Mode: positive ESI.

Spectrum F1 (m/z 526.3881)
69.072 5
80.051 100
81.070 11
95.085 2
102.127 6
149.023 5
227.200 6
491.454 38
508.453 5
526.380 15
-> Low-mass fragments fit 102.127 C6H16N+, 81.070 C6H9+, 80.051 C5H6N+. Observed at 604 s.

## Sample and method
Source given for the study: unidentified soil organisms
Mass spectrometer: TripleTOF 5600
Method: positive mode, TripleTOF 5600
Material: soil
Study: Nitrogen deposition soil samples
